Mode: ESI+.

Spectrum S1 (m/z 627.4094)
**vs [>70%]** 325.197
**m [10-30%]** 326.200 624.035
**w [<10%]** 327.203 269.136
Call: Tentative composition C32H60NaO10+. This scan alone may not settle the call. Confidence 0.82. Retention 7.5 min.

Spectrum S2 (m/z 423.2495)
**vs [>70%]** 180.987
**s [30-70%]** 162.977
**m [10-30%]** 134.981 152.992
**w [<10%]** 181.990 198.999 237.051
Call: [M+H]+ of C20H39O7P; best candidate, uncertain: dibutyl 2-dibutoxyphosphorylbutanedioate, CCCCOC(=O)CC(C(=O)OCCCC)P(=O)(OCCCC)OCCCC. Class: Organic phosphonic acids and derivatives. Confidence 0.64. Retention 7.5 min.
Structure candidates for C20H39O7P [M+H]+, most likely first: 0.64 dibutyl 2-dibutoxyphosphorylbutanedioate, CCCCOC(=O)CC(C(=O)OCCCC)P(=O)(OCCCC)OCCCC | 0.36 something else
Assigned peaks: 152.992 C3H6O5P+ | 162.977 C4H4O5P+ | 180.987 C4H6O6P+ | 198.999 C4H8O7P+

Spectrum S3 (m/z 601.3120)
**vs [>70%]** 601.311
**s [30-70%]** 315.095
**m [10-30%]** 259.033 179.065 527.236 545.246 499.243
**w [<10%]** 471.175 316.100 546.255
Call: Ion C28H51NaO10P+, likely [M+Na]+ of C28H51O10P; structure open. This scan alone may not settle the call. Confidence 0.79. Retention 8.3 min.
Assigned peaks: 179.065 C8H12NaO3+ | 471.175 C20H33NaO9P+ (loss of C8H18O) | 527.236 C24H41NaO9P+ (loss of C4H10O) | 545.246 C24H43NaO10P+ (loss of C4H8) | 601.311 C28H51NaO10P+ (precursor)

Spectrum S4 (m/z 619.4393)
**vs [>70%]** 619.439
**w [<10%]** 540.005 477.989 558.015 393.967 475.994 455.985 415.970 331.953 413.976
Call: Tentative composition C31H64NaO10+. Another ion of the same compound would help confirm this. Retention 7.3 min.

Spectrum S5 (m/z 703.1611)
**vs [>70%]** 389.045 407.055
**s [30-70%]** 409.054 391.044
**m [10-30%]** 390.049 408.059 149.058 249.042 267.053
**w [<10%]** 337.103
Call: Formula candidates: C28H35N2O17S+ 0.14. Retention 6.1 min.

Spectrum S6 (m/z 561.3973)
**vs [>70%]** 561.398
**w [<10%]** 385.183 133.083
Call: Tentative composition C28H58NaO9+. This scan alone may not settle the call. Retention 7.1 min.

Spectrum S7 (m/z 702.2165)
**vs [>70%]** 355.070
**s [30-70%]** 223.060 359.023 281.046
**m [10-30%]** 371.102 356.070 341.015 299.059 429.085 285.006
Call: Likely siloxane background ion. Confidence 0.95. Retention 9.6 min.

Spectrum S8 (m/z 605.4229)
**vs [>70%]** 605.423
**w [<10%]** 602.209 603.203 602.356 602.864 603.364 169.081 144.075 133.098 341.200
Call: Tentative composition C32H61O10+. Another ion of the same compound would help confirm this. Retention 7.1 min.

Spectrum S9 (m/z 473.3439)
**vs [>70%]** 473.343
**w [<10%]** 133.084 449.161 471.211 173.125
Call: Tentative composition C24H50NaO7+. This scan alone may not settle the call. Retention 7.1 min.

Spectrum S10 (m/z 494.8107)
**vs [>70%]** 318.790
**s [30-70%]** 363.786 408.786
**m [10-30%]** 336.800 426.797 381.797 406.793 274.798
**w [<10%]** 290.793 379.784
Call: Likely inorganic or metal-containing ion. Confidence 0.80. Retention 10.5 min.

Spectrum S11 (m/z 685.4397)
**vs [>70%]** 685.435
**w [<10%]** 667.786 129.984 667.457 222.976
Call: The ion is C42H63NaO4P+. Another ion of the same compound would help confirm this. Retention 11.4 min.

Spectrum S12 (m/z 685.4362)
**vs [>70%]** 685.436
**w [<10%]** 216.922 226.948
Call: Tentative composition C42H63NaO4P+. Another ion of the same compound would help confirm this. Retention 11.5 min.

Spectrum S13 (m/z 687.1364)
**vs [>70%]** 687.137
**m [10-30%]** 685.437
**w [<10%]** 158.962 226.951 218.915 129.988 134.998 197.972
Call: Likely inorganic or metal-containing ion. This scan alone may not settle the call. Confidence 0.77. Retention 11.8 min.

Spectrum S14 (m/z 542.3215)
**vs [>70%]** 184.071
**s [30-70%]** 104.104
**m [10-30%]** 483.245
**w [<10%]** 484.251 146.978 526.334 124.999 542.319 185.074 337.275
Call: Tentative composition C26H50NNaO7P+. Class: Glycerophospholipids. Confidence 0.87. Retention 6.3 min.
Assigned peaks: 483.245 C23H41NaO7P+ (loss of C3H9N) | 542.319 C26H50NNaO7P+ (precursor)

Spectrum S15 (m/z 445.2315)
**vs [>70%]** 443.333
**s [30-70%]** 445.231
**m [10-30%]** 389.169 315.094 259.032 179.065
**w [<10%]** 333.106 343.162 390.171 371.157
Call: Tentative composition C20H39NaO7P+. Retention 7.5 min.

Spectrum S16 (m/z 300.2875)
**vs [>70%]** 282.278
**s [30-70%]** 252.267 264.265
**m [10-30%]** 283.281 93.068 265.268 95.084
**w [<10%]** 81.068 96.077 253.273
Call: Tentative composition C18H38NO2+. This scan alone may not settle the call. Confidence 0.75. Retention 6.1 min.
Structure candidates for C18H37NO2 [M+H]+, most likely first: 0.24 2-[dimethyl(tetradecyl)azaniumyl]acetate, CCCCCCCCCCCCCC[N+](C)(C)CC(=O)[O-] | 0.76 something else
Assigned peaks: 81.068 C6H9+ | 93.068 C7H9+ | 95.084 C7H11+ | 252.267 C17H34N+ (loss of CH4O2) | 264.265 C18H34N+ (loss of 2 H2O) | 282.278 C18H36NO+ (loss of H2O)

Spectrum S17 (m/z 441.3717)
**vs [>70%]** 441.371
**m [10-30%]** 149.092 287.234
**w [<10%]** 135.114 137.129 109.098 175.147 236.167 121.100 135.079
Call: Ion C30H49O2+, likely [M+H]+ of C30H48O2; structure open. Retention 9.0 min.

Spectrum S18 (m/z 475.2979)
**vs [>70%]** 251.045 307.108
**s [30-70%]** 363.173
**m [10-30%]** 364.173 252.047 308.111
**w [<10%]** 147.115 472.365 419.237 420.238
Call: Ion C28H44O4P+, likely [M+H]+ of C28H43O4P; structure open. Class: Organic phosphoric acids and derivatives. Confidence 0.90. Retention 8.0 min.
Structure candidates for C28H43O4P [M+H]+, most likely first: 0.30 bis(2,4-ditert-butylphenyl) hydrogen phosphate, CC(C)(C)c1ccc(OP(=O)(O)Oc2ccc(C(C)(C)C)cc2C(C)(C)C)c(C(C)(C)C)c1 | 0.07 bis(2,6-ditert-butylphenyl) hydrogen phosphate, CC(C)(C)c1cccc(C(C)(C)C)c1OP(=O)(O)Oc1c(C(C)(C)C)cccc1C(C)(C)C | 0.04 CC(C)(C)CC(C)(C)c1ccc(OP(=O)(O)Oc2ccc(C(C)(C)CC(C)(C)C)cc2)cc1 | 0.03 bis(3,5-ditert-butylphenyl) hydrogen phosphate, CC(C)(C)c1cc(OP(=O)(O)Oc2cc(C(C)(C)C)cc(C(C)(C)C)c2)cc(C(C)(C)C)c1 | 0.56 something else
Assigned peaks: 147.115 C11H15+ | 307.108 C16H20O4P+ (loss of C12H24) | 363.173 C20H28O4P+ (loss of C8H16) | 419.237 C24H36O4P+ (loss of C4H8)

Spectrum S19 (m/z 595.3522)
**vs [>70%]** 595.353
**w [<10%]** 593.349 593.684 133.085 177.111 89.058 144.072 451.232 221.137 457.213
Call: Fragments with one fitting formula: 89.058 C4H9O2+. Often a marker: 89.058 (polyethylene glycol unit); isomers are possible. Retention 6.9 min.

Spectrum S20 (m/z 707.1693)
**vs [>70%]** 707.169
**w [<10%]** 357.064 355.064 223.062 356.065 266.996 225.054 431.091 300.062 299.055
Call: Likely siloxane background ion. This scan alone may not settle the call. Confidence 0.92. Retention 9.6 min.

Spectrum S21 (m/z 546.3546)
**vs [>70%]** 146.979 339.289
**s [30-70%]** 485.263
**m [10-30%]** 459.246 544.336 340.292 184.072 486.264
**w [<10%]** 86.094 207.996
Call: The ion is C28H53NO7P+. Retention 6.6 min.

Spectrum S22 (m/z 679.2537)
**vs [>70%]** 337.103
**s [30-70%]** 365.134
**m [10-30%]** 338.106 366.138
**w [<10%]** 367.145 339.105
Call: Formula candidates: C33H43O15+ 0.27; C28H43N2O17+ 0.10. Retention 6.6 min.

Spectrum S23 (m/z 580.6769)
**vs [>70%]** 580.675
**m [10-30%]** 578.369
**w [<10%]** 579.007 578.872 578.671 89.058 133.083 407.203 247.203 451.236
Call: Fragments with one fitting formula: 89.058 C4H9O2+. Often a marker: 89.058 (polyethylene glycol unit); isomers are possible. Retention 6.9 min.

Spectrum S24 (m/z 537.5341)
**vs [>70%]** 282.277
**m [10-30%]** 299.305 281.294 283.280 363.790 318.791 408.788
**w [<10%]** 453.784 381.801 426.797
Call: [M+H]+ of C34H68N2O2; a weak lead is N-[2-(hexadecanoylamino)ethyl]hexadecanamide, CCCCCCCCCCCCCCCC(=O)NCCNC(=O)CCCCCCCCCCCCCCC or something close to it. Class: Fatty Acyls. Confidence 0.65. Retention 11.4 min.
Structure candidates for C34H68N2O2 [M+H]+, most likely first: 0.65 N-[2-(hexadecanoylamino)ethyl]hexadecanamide, CCCCCCCCCCCCCCCC(=O)NCCNC(=O)CCCCCCCCCCCCCCC | 0.35 something else
Assigned peaks: 281.294 C18H37N2+ | 282.277 C18H36NO+ | 299.305 C18H39N2O+

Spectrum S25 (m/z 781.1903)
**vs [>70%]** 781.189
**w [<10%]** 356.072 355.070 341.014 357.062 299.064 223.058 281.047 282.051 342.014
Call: Likely siloxane background ion. Confidence 0.95. Retention 10.1 min.

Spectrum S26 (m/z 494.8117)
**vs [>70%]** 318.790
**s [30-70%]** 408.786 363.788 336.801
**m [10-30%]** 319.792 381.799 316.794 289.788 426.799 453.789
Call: Likely inorganic or metal-containing ion. Confidence 0.80. Retention 11.0 min.

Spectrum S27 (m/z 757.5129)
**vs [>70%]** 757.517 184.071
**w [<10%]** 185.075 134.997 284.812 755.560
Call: A weak lead: PS O-34:5, C40H70NO9P, [M+NH4]+. Confidence 0.64. Retention 9.4 min.
Assigned peaks: 184.071 C5H15NO4P+ | 757.517 C40H74N2O9P+ (precursor)

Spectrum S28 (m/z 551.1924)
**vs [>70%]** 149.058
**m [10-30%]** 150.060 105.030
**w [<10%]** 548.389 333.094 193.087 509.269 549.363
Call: Ion C30H31O10+, likely [M+H]+ of C30H30O10; structure open. Class: Benzene and substituted derivatives. This scan alone may not settle the call. Confidence 0.90. Retention 6.7 min.
Structure candidates for C30H30O10 [M+H]+, most likely first: 0.18 O=C(OCCOCCOC(=O)c1ccccc1C(=O)OCCOCCOC(=O)c1ccccc1)c1ccccc1 (in silico) | 0.82 something else
Assigned peaks: 149.058 C9H9O2+ | 333.094 C17H17O7+

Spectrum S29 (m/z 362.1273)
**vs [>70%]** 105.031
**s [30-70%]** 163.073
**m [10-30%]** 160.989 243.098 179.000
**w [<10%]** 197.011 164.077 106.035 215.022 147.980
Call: No annotation. Retention 6.8 min.

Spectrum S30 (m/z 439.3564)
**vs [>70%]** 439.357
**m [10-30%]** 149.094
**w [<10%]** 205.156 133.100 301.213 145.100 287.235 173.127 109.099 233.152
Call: Tentative composition C30H47O2+. Confidence 0.54. Retention 9.1 min.
Assigned peaks: 133.100 C10H13+ | 145.100 C11H13+ | 149.094 C10H13O+ | 205.156 C14H21O+ | 233.152 C15H21O2+ | 287.235 C20H31O+ (loss of C10H16O) | 301.213 C20H29O2+ (loss of C10H18) | 439.357 C30H47O2+ (precursor)

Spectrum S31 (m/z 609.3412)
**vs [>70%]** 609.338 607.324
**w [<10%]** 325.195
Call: Tentative composition C34H50NaO8+. Retention 7.5 min.

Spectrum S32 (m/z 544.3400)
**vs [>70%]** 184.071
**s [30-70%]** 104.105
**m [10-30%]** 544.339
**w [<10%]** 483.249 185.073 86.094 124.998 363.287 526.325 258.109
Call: Likely the lipid LPC 20:4 (C28H50NO7P, [M+H]+). Confidence 0.88. Retention 6.3 min.
Assigned peaks: 104.105 C5H14NO+ | 124.998 C2H6O4P+ | 184.071 C5H15NO4P+ | 363.287 C23H39O3+ (loss of C5H12NO4P) | 526.325 C28H49NO6P+ (loss of H2O) | 544.339 C28H51NO7P+ (precursor)

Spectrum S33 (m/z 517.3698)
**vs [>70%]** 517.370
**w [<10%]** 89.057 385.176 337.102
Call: Tentative composition C26H54NaO8+. This scan alone may not settle the call. Retention 7.2 min.

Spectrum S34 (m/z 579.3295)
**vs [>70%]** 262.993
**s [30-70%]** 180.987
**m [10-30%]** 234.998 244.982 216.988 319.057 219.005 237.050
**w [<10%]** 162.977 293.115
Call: Ion C28H52O10P+, likely [M+H]+ of C28H51O10P; structure open. This scan alone may not settle the call. Confidence 0.79. Retention 8.3 min.
Structure candidates for C28H51O10P [M+H]+, most likely first: 0.13 CCCCOC(=O)CC(C(=O)OCCCC)P(=O)(OCCCC)C(CC(=O)OCCCC)C(=O)OCCCC (in silico) | 0.87 something else
Assigned peaks: 162.977 C4H4O5P+ | 180.987 C4H6O6P+ | 216.988 C7H6O6P+ | 234.998 C7H8O7P+ | 237.050 C8H14O6P+ | 244.982 C8H6O7P+

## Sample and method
Organism: Homo sapiens
Acquired on: maXis
This injection: material: vaginal swab; clinical group: pregnant; treatment: before probiotic supplement; method: C18 RP-UHPLC, positive, Bruker maXis Impact
Study: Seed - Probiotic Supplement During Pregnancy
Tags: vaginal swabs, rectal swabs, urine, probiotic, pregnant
